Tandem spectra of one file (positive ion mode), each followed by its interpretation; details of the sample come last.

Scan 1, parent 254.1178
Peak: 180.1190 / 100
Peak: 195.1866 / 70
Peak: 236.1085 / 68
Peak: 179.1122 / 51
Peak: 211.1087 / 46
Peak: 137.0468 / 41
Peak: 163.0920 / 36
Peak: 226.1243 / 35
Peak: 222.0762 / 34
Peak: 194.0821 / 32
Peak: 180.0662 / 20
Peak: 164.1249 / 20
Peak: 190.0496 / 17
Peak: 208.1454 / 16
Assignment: Precursor loses H2O to 236.1085, CO to 226.1243. Tentative composition C16H16NO2+. tR 2.2 min.

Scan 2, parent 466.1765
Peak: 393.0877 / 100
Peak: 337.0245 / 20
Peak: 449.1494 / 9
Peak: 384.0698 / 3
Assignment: Formula candidates: C28H24N3O4+ (80% of fragment height). If right, neutral C28H23N3O4, [M+H]+. tR 3.1 min.

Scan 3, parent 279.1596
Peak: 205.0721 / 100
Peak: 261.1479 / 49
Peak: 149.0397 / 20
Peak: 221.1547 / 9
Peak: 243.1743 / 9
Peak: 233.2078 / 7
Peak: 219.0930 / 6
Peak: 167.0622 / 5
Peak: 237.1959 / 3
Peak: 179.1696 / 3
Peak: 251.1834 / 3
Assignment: Tentative composition C16H23O4+. Some main peaks are unassigned, so the spectrum may be mixed. tR 0.3 min.

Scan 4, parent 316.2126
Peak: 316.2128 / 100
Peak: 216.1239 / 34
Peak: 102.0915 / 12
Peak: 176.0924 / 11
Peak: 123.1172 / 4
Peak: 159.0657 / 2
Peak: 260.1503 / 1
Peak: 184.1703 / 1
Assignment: [M+H]+ of C16H29NO5; best candidate, uncertain: COC(=O)CCC(=O)OCCN1C(C)(C)CC(O)CC1(C)C. tR 3.1 min.
Structure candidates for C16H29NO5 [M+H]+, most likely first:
- 0.64 COC(=O)CCC(=O)OCCN1C(C)(C)CC(O)CC1(C)C
- 0.06 C=C(CC(=O)OC)OOCCN1C(C)(C)CC(O)CC1(C)C
- 0.03 COC(=O)CCC(=O)OCCN1C(C)(C)CCC(O)C1(C)C
- 0.27 none of these

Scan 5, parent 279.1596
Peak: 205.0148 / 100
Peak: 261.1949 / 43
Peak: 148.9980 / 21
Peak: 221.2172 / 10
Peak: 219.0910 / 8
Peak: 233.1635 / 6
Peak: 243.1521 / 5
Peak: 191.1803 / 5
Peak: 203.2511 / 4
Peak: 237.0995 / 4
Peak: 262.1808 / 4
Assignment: Tentative composition C16H23O4+. Some main peaks are unassigned, so the spectrum may be mixed. tR 0.9 min.

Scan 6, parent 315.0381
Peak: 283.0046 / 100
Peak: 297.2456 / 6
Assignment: Tentative composition C7H18NaO8P2+. A better scan would help confirm this. tR 2.6 min.

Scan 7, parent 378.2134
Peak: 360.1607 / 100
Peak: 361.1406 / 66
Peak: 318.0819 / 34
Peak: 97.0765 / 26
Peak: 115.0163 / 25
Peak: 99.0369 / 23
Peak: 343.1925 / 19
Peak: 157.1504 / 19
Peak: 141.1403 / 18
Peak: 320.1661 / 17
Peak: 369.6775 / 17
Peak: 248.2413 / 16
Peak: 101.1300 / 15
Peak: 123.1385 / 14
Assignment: Fragments with one fitting formula: 97.0765 C5H9N2+. tR 2.0 min.

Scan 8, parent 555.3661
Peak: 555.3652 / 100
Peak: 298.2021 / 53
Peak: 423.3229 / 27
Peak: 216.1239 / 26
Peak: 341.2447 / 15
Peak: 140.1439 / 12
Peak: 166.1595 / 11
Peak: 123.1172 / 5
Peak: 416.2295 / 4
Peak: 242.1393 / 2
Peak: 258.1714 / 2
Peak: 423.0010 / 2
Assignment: Precursor loses C5H8O4 to 423.3229. Ion C29H51N2O8+, likely [M+H]+ of C29H50N2O8; structure open. A better scan would help confirm this. tR 3.5 min.

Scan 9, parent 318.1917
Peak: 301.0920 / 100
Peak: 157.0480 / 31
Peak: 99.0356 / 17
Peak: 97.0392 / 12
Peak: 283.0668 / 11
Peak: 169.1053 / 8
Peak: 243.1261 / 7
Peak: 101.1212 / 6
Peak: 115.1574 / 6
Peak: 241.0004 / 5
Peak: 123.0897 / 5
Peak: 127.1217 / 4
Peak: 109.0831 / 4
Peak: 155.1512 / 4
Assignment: Ion formula C15H28NO6+; adduct and structure open. A better scan would help confirm this. Some main peaks are unassigned, so the spectrum may be mixed. tR 1.2 min.

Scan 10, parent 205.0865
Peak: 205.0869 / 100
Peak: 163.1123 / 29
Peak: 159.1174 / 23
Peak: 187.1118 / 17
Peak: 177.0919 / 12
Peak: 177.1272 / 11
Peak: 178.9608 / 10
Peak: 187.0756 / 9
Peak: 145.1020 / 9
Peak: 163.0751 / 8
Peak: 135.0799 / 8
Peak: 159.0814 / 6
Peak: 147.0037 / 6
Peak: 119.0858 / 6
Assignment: Precursor loses H2O to 187.0756, CO to 177.0919, C2H2O to 163.0751, CH2O2 to 159.0814. Tentative composition C12H13O3+. A better scan would help confirm this. tR 2.0 min.

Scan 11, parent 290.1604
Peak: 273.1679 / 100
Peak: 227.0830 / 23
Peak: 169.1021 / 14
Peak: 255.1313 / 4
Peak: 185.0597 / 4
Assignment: Ion formula C13H24NO6+; adduct and structure open. A better scan would help confirm this. Some main peaks are unassigned, so the spectrum may be mixed. tR 1.8 min.

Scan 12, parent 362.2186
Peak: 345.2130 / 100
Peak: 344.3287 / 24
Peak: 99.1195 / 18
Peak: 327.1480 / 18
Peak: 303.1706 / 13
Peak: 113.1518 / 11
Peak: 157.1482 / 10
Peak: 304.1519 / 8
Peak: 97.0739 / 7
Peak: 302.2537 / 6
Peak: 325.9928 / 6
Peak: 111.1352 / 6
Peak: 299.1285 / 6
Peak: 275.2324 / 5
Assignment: Tentative composition C17H32NO7+. A better scan would help confirm this. tR 1.5 min.

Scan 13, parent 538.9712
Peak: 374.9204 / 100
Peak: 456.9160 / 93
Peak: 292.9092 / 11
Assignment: Likely inorganic or metal-containing ion. A better scan would help confirm this. tR 2.8 min.

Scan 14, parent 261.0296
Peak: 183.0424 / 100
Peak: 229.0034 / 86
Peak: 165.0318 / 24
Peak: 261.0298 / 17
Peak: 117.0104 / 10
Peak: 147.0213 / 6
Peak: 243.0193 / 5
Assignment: Likely metal adduct ion. tR 2.3 min.

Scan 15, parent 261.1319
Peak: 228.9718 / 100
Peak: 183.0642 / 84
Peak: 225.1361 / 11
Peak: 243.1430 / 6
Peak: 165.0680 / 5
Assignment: Tentative composition C10H22NaO6+. This ion alone may not settle the call. tR 2.6 min.

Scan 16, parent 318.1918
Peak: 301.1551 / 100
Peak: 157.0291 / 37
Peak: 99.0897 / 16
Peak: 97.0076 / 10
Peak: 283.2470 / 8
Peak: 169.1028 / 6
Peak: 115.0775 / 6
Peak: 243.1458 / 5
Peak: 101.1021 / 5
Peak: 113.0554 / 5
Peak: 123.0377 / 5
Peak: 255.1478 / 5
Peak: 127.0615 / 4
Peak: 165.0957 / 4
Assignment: Ion formula C15H28NO6+; adduct and structure open. A better scan would help confirm this. Some main peaks are unassigned, so the spectrum may be mixed. tR 0.8 min.

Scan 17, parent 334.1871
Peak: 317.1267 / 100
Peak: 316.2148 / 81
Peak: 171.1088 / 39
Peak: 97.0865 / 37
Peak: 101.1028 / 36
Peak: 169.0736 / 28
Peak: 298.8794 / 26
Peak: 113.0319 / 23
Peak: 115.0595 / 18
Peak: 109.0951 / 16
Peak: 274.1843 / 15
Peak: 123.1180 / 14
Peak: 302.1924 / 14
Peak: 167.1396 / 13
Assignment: Ion formula C15H28NO7+; adduct and structure open. A better scan would help confirm this. Some main peaks are unassigned, so the spectrum may be mixed. tR 3.6 min.

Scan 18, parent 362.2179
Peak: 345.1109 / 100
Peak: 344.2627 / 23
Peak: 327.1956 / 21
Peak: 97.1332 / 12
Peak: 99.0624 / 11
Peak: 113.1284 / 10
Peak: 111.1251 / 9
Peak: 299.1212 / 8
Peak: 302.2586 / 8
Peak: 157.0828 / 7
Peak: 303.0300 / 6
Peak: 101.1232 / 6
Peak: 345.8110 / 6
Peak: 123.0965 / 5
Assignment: Ion formula C17H32NO7+; adduct and structure open. A better scan would help confirm this. Some main peaks are unassigned, so the spectrum may be mixed. tR 2.1 min.

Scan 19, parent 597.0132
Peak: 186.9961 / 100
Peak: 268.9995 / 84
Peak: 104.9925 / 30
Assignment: Probably not a sample metabolite as such: salt cluster ion, C14H21O14Na8+. tR 2.6 min.

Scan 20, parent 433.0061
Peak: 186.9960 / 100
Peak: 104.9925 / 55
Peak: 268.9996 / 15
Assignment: Probably not a sample metabolite as such: salt cluster ion, C10H15O10Na6+. tR 2.6 min.

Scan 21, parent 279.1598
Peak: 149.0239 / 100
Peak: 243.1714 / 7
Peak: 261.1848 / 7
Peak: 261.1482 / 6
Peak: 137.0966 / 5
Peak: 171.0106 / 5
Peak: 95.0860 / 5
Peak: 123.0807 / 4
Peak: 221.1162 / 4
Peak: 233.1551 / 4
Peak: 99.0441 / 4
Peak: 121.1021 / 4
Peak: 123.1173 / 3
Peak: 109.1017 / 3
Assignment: Ion C16H23O4+, likely [M+H]+ of C16H22O4; structure open. tR 3.2 min.
Structure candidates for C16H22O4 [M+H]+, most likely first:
- 0.20 Dibutyl phthalate, CCCCOC(=O)c1ccccc1C(=O)OCCCC
- 0.09 Octyl hydrogen phthalate, CCCCCCCCOC(=O)c1ccccc1C(=O)O
- 0.08 Diisobutyl phthalate, CC(C)COC(=O)c1ccccc1C(=O)OCC(C)C
- 0.06 MEHP, CCCCC(CC)COC(=O)c1ccccc1C(=O)O
- 0.03 Di-tert-butyl phthalate, CC(C)(C)OC(=O)c1ccccc1C(=O)OC(C)(C)C
- 0.54 none of these

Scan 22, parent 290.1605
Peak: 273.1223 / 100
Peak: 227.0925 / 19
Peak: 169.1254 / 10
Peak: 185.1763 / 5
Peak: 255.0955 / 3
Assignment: Ion formula C13H24NO6+; adduct and structure open. A better scan would help confirm this. tR 1.2 min.

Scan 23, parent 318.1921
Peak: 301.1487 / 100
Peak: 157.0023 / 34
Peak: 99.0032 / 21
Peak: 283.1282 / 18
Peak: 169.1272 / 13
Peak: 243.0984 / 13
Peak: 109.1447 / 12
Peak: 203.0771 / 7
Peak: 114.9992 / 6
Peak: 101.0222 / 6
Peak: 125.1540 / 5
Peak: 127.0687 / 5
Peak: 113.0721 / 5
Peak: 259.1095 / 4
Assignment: Ion formula C15H28NO6+; adduct and structure open. A better scan would help confirm this. Some main peaks are unassigned, so the spectrum may be mixed. tR 2.0 min.

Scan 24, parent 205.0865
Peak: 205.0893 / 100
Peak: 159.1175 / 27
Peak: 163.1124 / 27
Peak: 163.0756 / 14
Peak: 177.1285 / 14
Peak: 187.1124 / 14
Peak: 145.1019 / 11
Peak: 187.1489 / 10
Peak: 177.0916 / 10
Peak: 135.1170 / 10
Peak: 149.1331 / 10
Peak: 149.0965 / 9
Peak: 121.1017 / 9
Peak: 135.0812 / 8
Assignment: Precursor loses CO to 177.0916, C2H2O to 163.0756. Tentative composition C12H13O3+. A better scan would help confirm this. tR 3.4 min.

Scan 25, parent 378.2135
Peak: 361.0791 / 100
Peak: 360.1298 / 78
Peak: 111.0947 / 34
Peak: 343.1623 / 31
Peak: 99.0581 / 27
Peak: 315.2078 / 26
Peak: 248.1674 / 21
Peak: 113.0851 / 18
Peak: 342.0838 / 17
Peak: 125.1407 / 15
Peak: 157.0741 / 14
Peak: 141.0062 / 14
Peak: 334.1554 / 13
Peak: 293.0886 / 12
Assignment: Ion formula C17H32NO8+; adduct and structure open. A better scan would help confirm this. Some main peaks are unassigned, so the spectrum may be mixed. tR 0.9 min.

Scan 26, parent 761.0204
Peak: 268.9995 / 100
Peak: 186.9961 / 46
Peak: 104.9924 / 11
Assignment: Probably not a sample metabolite as such: salt cluster ion, C18H27O18Na10+. tR 2.7 min.

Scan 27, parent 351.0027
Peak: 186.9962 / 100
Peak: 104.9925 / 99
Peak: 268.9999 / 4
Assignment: Probably not a sample metabolite as such: salt cluster ion, C8H12O8Na5+. tR 2.6 min.

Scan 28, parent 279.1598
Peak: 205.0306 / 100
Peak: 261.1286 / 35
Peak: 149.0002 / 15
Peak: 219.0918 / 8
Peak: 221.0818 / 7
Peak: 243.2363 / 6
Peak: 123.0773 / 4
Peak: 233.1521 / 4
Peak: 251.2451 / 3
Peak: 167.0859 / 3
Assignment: Ion formula C16H23O4+; adduct and structure open. A better scan would help confirm this. Some main peaks are unassigned, so the spectrum may be mixed. tR 1.7 min.

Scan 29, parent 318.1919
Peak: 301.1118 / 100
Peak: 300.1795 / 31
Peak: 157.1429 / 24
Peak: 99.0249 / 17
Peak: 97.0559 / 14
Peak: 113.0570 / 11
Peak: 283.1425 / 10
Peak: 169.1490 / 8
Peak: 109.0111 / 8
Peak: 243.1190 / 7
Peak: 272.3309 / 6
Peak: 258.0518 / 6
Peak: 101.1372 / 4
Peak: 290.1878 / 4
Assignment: Ion formula C15H28NO6+; adduct and structure open. A better scan would help confirm this. tR 3.6 min.

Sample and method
MS platform: LTQ Velos ETD
Sample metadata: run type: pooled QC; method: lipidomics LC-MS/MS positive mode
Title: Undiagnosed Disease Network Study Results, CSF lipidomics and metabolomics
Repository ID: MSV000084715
